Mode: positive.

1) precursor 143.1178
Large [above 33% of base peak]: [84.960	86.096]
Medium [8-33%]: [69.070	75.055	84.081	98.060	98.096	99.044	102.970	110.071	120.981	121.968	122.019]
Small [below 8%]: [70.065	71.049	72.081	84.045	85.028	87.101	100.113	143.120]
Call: Ion formula probably C7H15N2O+. Some main peaks are unassigned, so the spectrum may be mixed. Elutes at 0.7 min.

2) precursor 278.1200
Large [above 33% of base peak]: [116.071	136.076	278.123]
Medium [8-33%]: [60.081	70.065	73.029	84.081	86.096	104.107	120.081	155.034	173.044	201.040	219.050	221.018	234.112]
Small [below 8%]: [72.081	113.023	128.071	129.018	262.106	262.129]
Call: Fragments with one fitting formula: 120.081 C8H10N+, 116.071 C5H10NO2+, 104.107 C5H14NO+, 86.096 C5H12N+, 84.081 C5H10N+, 73.029 C3H5O2+, 72.081 C4H10N+, 70.065 C4H8N+, 60.081 C3H10N+. Elutes at 0.7 min.

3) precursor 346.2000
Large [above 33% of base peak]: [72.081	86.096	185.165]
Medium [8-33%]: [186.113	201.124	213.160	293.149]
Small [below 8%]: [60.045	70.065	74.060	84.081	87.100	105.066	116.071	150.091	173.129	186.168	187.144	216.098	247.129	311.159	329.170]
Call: C15H28N3O6+; most likely C15H27N3O6 as [M+H]+. No structure assigned. Likely class: Polypeptides. Elutes at 0.7 min.
Peak formulas, by exact mass: 60.045 = C2H6NO+; 70.065 = C4H8N+; 72.081 = C4H10N+; 84.081 = C5H10N+; 86.096 = C5H12N+; 105.066 = C3H9N2O2+; 116.071 = C5H10NO2+; 150.091 = C9H12NO+; 173.129 = C8H17N2O2+; 185.165 = C10H21N2O+; 186.113 = C9H16NO3+; 187.144 = C9H19N2O2+; 201.124 = C9H17N2O3+; 213.160 = C11H21N2O2+; 216.098 = C8H14N3O4+; 247.129 = C10H19N2O5+ (C5H9NO lost); 293.149 = C15H21N2O4+ (2 H2O + NH3 lost); 311.159 = C15H23N2O5+ (H2O + NH3 lost)
Candidates for C15H27N3O6 [M+H]+, with the chance of each: Val-Leu-Asp, CC(C)CC(NC(=O)C(N)C(C)C)C(=O)NC(CC(=O)O)C(=O)O, p=11%; Val-Ile-Asp, CCC(C)C(NC(=O)C(N)C(C)C)C(=O)NC(CC(=O)O)C(=O)O, p=5%; Leu-Val-Asp, CC(C)CC(N)C(=O)NC(C(=O)NC(CC(=O)O)C(=O)O)C(C)C, p=3%; something else, p=81%

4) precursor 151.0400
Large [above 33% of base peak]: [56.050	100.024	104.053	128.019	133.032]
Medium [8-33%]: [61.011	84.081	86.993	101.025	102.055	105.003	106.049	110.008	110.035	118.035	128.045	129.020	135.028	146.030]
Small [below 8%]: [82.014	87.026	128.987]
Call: Fragments with one fitting formula: 102.055 C4H8NO2+, 84.081 C5H10N+. Elutes at 0.7 min.

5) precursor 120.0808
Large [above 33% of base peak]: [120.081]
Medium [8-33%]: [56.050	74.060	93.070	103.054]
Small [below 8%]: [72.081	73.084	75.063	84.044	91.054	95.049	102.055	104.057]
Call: The ion is C8H10N+. Possibly formed in the source. Elutes at 0.7 min.
Peak formulas, by exact mass: 56.050 = C3H6N+ (C5H4 lost); 91.054 = C7H7+ (CH3N lost); 93.070 = C7H9+ (HCN lost); 103.054 = C8H7+ (NH3 lost); 120.081 = precursor

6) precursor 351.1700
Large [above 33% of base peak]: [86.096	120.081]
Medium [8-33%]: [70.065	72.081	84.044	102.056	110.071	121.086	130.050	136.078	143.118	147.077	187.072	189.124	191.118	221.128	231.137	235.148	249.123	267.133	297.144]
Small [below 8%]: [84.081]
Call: Fragments with one fitting formula: 130.050 C5H8NO3+, 120.081 C8H10N+, 102.056 C4H8NO2+, 86.096 C5H12N+, 84.081 C5H10N+, 84.044 C4H6NO+, 72.081 C4H10N+, 70.065 C4H8N+. Elutes at 0.8 min.

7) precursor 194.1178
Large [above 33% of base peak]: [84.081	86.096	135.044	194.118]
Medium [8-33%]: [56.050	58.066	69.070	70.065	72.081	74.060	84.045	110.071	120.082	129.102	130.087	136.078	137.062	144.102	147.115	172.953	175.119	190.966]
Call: C11H16NO2+; most likely C11H15NO2 as [M+H]+. No structure assigned. Elutes at 0.8 min.
Peak formulas, by exact mass: 56.050 = C3H6N+; 58.066 = C3H8N+; 69.070 = C5H9+; 70.065 = C4H8N+; 72.081 = C4H10N+; 74.060 = C3H8NO+; 84.045 = C4H6NO+; 84.081 = C5H10N+; 86.096 = C5H12N+; 130.087 = C6H12NO2+ (C5H4 lost); 135.044 = C8H7O2+ (C3H9N lost); 144.102 = C7H14NO2+ (C4H2 lost); 194.118 = precursor
Candidates for C11H15NO2 [M+H]+, with the chance of each: 1-(2,3-dihydro-1,4-benzodioxin-3-yl)-N-methylethanamine, CNC(C)C1COc2ccccc2O1, p=22%; N-(2,3-dihydro-1,4-benzodioxin-3-ylmethyl)ethanamine, CCNCC1COc2ccccc2O1, p=3%; something else, p=75%

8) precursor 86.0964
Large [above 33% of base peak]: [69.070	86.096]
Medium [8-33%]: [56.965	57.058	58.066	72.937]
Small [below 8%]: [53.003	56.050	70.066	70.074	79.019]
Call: C5H12N+; most likely C5H11N as [M+H]+. No structure assigned. This scan alone may not settle the call. Elutes at 0.8 min.
Peak formulas, by exact mass: 56.050 = C3H6N+ (C2H6 lost); 58.066 = C3H8N+ (C2H4 lost); 69.070 = C5H9+ (NH3 lost); 86.096 = precursor
Candidates for C5H11N [M+H]+, with the chance of each: Piperidine, C1CCNCC1, p=14%; pentan-2-imine, CCCC(C)=N, p=6%; something else, p=80%

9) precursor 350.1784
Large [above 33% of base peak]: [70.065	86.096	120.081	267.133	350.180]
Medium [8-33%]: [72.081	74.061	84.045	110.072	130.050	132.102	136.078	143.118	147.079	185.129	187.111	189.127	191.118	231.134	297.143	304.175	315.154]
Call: Mass differences fit CH2O2 to 304.175. Fragments with one fitting formula: 130.050 C5H8NO3+, 120.081 C8H10N+, 86.096 C5H12N+, 84.045 C4H6NO+, 74.061 C3H8NO+, 72.081 C4H10N+, 70.065 C4H8N+. Elutes at 0.8 min.

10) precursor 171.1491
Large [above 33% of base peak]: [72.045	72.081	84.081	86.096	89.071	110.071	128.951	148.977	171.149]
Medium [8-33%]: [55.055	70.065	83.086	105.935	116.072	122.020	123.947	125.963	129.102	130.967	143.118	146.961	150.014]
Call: C9H19N2O+; most likely C9H18N2O as [M+H]+. No structure assigned. Elutes at 0.8 min.
Peak formulas, by exact mass: 55.055 = C4H7+; 70.065 = C4H8N+; 72.045 = C3H6NO+ (C6H13N lost); 72.081 = C4H10N+ (C5H9NO lost); 83.086 = C6H11+ (C3H8N2O lost); 84.081 = C5H10N+ (C4H9NO lost); 86.096 = C5H12N+ (C4H7NO lost); 89.071 = C3H9N2O+ (C6H10 lost); 129.102 = C6H13N2O+ (C3H6 lost); 143.118 = C7H15N2O+ (C2H4 lost); 171.149 = precursor

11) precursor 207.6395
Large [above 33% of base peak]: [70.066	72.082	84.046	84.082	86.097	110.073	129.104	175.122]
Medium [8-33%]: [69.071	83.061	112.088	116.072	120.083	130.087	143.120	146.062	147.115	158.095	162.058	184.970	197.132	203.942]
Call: Unassigned. Elutes at 0.8 min.

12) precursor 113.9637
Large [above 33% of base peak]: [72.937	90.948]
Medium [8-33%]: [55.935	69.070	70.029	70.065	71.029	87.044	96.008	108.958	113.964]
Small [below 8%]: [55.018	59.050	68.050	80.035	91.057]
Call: Reads as iron adduct ion (FeC2H4NO+). Elutes at 0.8 min.

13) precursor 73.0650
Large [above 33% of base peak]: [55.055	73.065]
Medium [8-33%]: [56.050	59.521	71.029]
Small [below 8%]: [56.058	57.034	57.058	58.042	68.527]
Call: C4H9O+; most likely C4H8O as [M+H]+. No structure assigned. Likely class: Organooxygen compounds. Elutes at 0.8 min.
Peak formulas, by exact mass: 55.055 = C4H7+ (H2O lost); 73.065 = precursor
Candidates for C4H8O [M+H]+, with the chance of each: 2-methylpropanal, CC(C)C=O, p=39%; Butanone, CCC(C)=O, p=11%; something else, p=50%

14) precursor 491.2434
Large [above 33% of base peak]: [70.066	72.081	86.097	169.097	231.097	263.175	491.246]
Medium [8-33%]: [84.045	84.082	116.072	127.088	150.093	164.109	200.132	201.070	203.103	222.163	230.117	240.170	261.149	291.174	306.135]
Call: Fragments with one fitting formula: 86.097 C5H12N+, 84.082 C5H10N+, 84.045 C4H6NO+, 72.081 C4H10N+, 70.066 C4H8N+. Elutes at 0.9 min.

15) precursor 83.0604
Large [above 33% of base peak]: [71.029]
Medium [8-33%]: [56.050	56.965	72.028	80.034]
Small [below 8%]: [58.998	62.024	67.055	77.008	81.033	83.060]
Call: Ion formula probably C4H7N2+. This scan alone may not settle the call. Some main peaks are unassigned, so the spectrum may be mixed. Elutes at 0.9 min.

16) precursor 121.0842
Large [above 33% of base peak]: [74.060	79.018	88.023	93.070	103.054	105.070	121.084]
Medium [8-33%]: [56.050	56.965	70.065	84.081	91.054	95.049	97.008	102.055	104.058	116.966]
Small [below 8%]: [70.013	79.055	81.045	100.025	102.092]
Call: Ion formula probably C8H10N+. The selected precursor is its M+1 isotope peak. Elutes at 0.9 min.

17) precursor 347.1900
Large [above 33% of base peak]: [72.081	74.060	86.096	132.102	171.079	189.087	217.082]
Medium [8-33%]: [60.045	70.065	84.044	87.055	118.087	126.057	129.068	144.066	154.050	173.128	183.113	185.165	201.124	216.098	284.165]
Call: C14H27N4O6+; most likely C14H26N4O6 as [M+H]+. No structure assigned. Elutes at 0.9 min.
Peak formulas, by exact mass: 60.045 = C2H6NO+; 70.065 = C4H8N+; 72.081 = C4H10N+; 74.060 = C3H8NO+; 84.044 = C4H6NO+; 86.096 = C5H12N+; 87.055 = C3H7N2O+; 118.087 = C5H12NO2+; 132.102 = C6H14NO2+; 144.066 = C6H10NO3+; 154.050 = C7H8NO3+; 171.079 = C10H9N3+•; 173.128 = C8H17N2O2+; 183.113 = C9H15N2O2+; 185.165 = C10H21N2O+; 189.087 = C7H13N2O4+; 201.124 = C9H17N2O3+; 216.098 = C8H14N3O4+; 217.082 = C8H13N2O5+

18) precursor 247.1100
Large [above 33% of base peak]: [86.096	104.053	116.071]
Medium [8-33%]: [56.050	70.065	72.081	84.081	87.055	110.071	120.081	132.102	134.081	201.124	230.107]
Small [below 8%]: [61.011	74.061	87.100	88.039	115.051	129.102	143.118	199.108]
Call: Likely Methionylproline, CSCCC(N)C(=O)N1CCCC1C(=O)O or a close isomer (C10H18N2O3S, [M+H]+). Likely class: Carboxylic acids and derivatives. Elutes at 0.9 min.
Peak formulas, by exact mass: 56.050 = C3H6N+; 61.011 = C2H5S+; 70.065 = C4H8N+; 72.081 = C4H10N+; 74.061 = C3H8NO+; 84.081 = C5H10N+; 86.096 = C5H12N+; 87.055 = C3H7N2O+; 88.039 = C3H6NO2+; 104.053 = C4H10NS+; 115.051 = C4H7N2O2+; 116.071 = C5H10NO2+; 120.081 = C8H10N+; 129.102 = C6H13N2O+; 132.102 = C6H14NO2+; 134.081 = C5H12NO3+; 143.118 = C7H15N2O+; 199.108 = C9H15N2O3+ (CH4S lost); 201.124 = C9H17N2O3+ (CH2S lost)
Candidates for C10H18N2O3S [M+H]+, with the chance of each: Methionylproline, CSCCC(N)C(=O)N1CCCC1C(=O)O, p=71%; something else, p=29%

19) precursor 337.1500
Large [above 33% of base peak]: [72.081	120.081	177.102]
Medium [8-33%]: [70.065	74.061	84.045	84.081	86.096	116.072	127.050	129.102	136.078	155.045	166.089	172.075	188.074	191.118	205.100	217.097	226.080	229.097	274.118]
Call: Tentatively Gly-Asn-Phe, NCC(=O)NC(CC(N)=O)C(=O)NC(Cc1ccccc1)C(=O)O or a related isomer (C15H20N4O5, [M+H]+). Elutes at 0.9 min.
Peak formulas, by exact mass: 70.065 = C4H8N+; 72.081 = C4H10N+; 74.061 = C3H8NO+; 84.045 = C4H6NO+; 84.081 = C5H10N+; 86.096 = C5H12N+; 120.081 = C8H10N+; 127.050 = C5H7N2O2+; 129.102 = C6H13N2O+; 155.045 = C6H7N2O3+; 177.102 = C10H13N2O+; 191.118 = C11H15N2O+; 217.097 = C12H13N2O2+; 229.097 = C13H13N2O2+; 274.118 = C14H16N3O3+ (CH5NO2 lost)
Candidates for C15H20N4O5 [M+H]+, with the chance of each: Gly-Asn-Phe, NCC(=O)NC(CC(N)=O)C(=O)NC(Cc1ccccc1)C(=O)O, p=57%; something else, p=43%

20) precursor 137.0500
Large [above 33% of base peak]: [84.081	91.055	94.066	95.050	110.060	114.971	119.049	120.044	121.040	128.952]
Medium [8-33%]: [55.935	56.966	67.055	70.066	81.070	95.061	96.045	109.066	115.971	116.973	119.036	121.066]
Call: Fragments with one fitting formula: 96.045 C5H6NO+, 95.050 C6H7O+, 91.055 C7H7+, 70.066 C4H8N+. Elutes at 1.0 min.

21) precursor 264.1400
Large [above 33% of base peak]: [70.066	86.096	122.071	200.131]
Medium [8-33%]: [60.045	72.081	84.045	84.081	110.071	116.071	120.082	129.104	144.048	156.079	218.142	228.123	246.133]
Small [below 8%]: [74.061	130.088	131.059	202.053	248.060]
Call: Fragments with one fitting formula: 86.096 C5H12N+, 84.081 C5H10N+, 84.045 C4H6NO+, 74.061 C3H8NO+, 72.081 C4H10N+, 70.066 C4H8N+, 60.045 C2H6NO+. Elutes at 1.0 min.

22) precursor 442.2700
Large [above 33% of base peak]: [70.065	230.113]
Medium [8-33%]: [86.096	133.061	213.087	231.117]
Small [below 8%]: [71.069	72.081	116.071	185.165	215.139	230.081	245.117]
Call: Ion formula probably C25H36N3O4+. This spectrum alone may not be enough to confirm it. Elutes at 1.0 min.
Peak formulas, by exact mass: 70.065 = C4H8N+; 72.081 = C4H10N+; 86.096 = C5H12N+; 116.071 = C5H10NO2+; 133.061 = C4H9N2O3+; 185.165 = C10H21N2O+; 213.087 = C9H13N2O4+; 230.113 = C9H16N3O4+

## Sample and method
Species: Mus musculus
Mass spectrometer: Q Exactive
Health: obstructive sleep apnea model
Time: age 12.5 weeks
Material: feces
Treatment: intermittent hypoxia and hypercapnia
Medium: high-fat diet
Genotype: Ldlr knockout
Method: RPLC positive mode Q Exactive
Study: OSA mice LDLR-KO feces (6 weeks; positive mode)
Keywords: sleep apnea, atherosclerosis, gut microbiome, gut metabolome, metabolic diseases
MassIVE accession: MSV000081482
